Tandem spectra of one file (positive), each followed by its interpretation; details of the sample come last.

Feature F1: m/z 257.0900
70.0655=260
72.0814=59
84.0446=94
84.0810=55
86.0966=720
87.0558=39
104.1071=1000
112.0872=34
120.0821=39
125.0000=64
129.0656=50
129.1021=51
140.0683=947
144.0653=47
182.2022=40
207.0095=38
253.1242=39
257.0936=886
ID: Small ions: 104.1071 C5H14NO+, 86.0966 C5H12N+, 84.0810 C5H10N+, 84.0446 C4H6NO+, 72.0814 C4H10N+, 70.0655 C4H8N+. Often a marker: 104.1071 (choline), 86.0966 (leucine or isoleucine immonium), 70.0655 (proline immonium); isomers are possible. Tentative formulas, best first: C12H14N2NaO3+ 0.09. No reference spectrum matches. RT = 42 s

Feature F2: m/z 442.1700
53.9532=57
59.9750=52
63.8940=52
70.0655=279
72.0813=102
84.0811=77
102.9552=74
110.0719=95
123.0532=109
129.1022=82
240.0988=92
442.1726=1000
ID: Small ions: 129.1022 C6H13N2O+, 84.0811 C5H10N+, 72.0813 C4H10N+, 70.0655 C4H8N+. Often a marker: 84.0811 (lysine or pipecolate immonium), 70.0655 (proline immonium); isomers are possible. No formula scored well. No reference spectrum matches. RT = 47 s

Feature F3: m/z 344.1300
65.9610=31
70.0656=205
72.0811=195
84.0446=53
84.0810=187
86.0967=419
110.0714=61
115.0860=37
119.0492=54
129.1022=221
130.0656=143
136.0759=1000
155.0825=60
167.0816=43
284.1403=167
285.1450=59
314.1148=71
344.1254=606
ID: Small ions: 136.0759 C8H10NO+, 130.0656 C9H8N+, 129.1022 C6H13N2O+, 110.0714 C5H8N3+, 86.0967 C5H12N+, 84.0810 C5H10N+, 84.0446 C4H6NO+, 72.0811 C4H10N+, 70.0656 C4H8N+. Often a marker: 136.0759 (tyrosine immonium), 86.0967 (leucine or isoleucine immonium), 84.0810 (lysine or pipecolate immonium); isomers are possible. Tentative formulas, best first: C11H26N3O5S2+ 0.10. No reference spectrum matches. RT = 48 s

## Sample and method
Species: Mus musculus
Mass spectrometer: Q Exactive
Study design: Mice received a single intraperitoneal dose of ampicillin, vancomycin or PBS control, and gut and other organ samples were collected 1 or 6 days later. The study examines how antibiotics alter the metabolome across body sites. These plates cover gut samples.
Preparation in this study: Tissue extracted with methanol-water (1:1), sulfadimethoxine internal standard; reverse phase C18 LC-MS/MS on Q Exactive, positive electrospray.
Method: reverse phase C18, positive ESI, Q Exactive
Extract: methanol-water (1:1)
Project: ABX 3D Mouse Plates 1-16
